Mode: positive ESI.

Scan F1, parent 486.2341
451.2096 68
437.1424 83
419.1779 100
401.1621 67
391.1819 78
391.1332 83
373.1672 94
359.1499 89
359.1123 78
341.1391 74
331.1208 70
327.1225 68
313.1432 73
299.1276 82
Composition C23H36NO10+; not identified further. Much of the strong signal is not assigned to this ion. It comes off at 411 s.

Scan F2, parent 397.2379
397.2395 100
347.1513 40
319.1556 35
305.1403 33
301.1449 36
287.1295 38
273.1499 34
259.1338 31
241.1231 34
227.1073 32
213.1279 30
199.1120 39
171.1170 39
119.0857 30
Tentative composition C25H33O4+. This scan alone may not settle the call. It comes off at 424 s.
Peaks: 119.0857 C9H11+; 171.1170 C13H15+; 199.1120 C14H15O+; 213.1279 C15H17O+; 227.1073 C15H15O2+; 241.1231 C16H17O2+; 259.1338 C16H19O3+; 397.2395 precursor
Possible structures (probability): Melengestrol acetate, C=C1CC2C3C=C(C)C4=CC(=O)CCC4(C)C3CCC2(C)C1(OC(C)=O)C(C)=O as [M+H]+ 23%; CC(=CC(O)C1OC(=O)C=C1C)CCC1C(C)(O)CC2OC(=O)C3(C)CCCC1(C)C23 as [M+H-2H2O]+ 3%; other 74%

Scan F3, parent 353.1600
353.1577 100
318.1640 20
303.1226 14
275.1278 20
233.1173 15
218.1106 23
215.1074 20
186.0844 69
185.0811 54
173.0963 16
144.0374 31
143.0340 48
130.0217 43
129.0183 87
Likely formula C18H24O7 ([M+H]+, ion C18H25O7+). This scan alone may not settle the call. It comes off at 412 s.
Peaks: 129.0183 C5H5O4+; 143.0340 C6H7O4+; 173.0963 C12H13O+; 185.0811 C9H13O4+; 215.1074 C14H15O2+; 233.1173 C14H17O3+; 275.1278 C16H19O4+ (C2H6O3 lost); 303.1226 C17H19O5+ (CH6O2 lost); 353.1577 precursor

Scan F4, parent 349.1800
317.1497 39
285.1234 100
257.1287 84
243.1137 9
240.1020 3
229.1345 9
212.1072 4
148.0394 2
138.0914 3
Likely metal adduct ion. It comes off at 420 s.

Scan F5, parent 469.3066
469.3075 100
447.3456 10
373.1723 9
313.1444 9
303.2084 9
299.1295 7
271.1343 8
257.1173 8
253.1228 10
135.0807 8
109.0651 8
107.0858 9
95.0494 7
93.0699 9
Tentative composition C28H41N2O4+. This scan alone may not settle the call. It comes off at 416 s.
Peaks: 93.0699 C7H9+; 95.0494 C6H7O+; 107.0858 C8H11+; 109.0651 C7H9O+; 135.0807 C9H11O+; 253.1228 C17H17O2+; 257.1173 C16H17O3+; 313.1444 C19H21O4+; 469.3075 precursor

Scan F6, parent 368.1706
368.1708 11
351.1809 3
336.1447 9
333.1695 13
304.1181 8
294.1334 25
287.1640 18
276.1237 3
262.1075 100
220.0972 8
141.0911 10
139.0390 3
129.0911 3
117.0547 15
Tentative composition C18H26NO7+. It comes off at 421 s.
Peaks: 117.0547 C5H9O3+; 141.0911 C8H13O2+; 220.0972 C12H14NO3+; 262.1075 C14H16NO4+; 294.1334 C15H20NO5+ (C3H6O2 lost); 304.1181 C16H18NO5+ (C2H8O2 lost); 336.1447 C17H22NO6+ (CH4O lost); 368.1708 precursor

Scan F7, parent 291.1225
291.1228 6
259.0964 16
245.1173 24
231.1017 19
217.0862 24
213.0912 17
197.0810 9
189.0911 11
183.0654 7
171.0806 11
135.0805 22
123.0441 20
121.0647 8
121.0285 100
Likely formula C16H18O5 ([M+H]+, ion C16H19O5+). It comes off at 411 s.
Peaks: 121.0285 C7H5O2+; 121.0647 C8H9O+; 123.0441 C7H7O2+; 135.0805 C9H11O+; 171.0806 C12H11O+; 183.0654 C9H11O4+; 189.0911 C12H13O2+; 197.0810 C10H13O4+ (C6H6O lost); 213.0912 C14H13O2+ (C2H6O3 lost); 217.0862 C13H13O3+ (C3H6O2 lost); 231.1017 C14H15O3+ (C2H4O2 lost); 245.1173 C15H17O3+ (CH2O2 lost); 259.0964 C15H15O4+ (CH4O lost); 291.1228 precursor

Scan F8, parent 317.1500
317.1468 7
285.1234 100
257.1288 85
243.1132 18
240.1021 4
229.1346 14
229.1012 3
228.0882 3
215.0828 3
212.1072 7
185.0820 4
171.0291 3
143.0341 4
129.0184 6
Likely formula C17H20N2O4 ([M+H]+, ion C17H21N2O4+). It comes off at 420 s.
Peaks: 129.0184 C5H5O4+; 143.0341 C6H7O4+; 212.1072 C14H14NO+; 229.1346 C14H17N2O+ (C3H4O3 lost); 243.1132 C14H15N2O2+ (C3H6O2 lost); 257.1288 C15H17N2O2+ (C2H4O2 lost); 285.1234 C16H17N2O3+ (CH4O lost); 317.1468 precursor

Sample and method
Source given for the study: environmental samples
Acquired on: Q Exactive
Preparation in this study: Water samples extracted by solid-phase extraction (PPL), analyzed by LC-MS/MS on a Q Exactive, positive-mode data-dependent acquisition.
Extract: solid-phase extraction (PPL)
Setting: coral reef, Moorea
Material: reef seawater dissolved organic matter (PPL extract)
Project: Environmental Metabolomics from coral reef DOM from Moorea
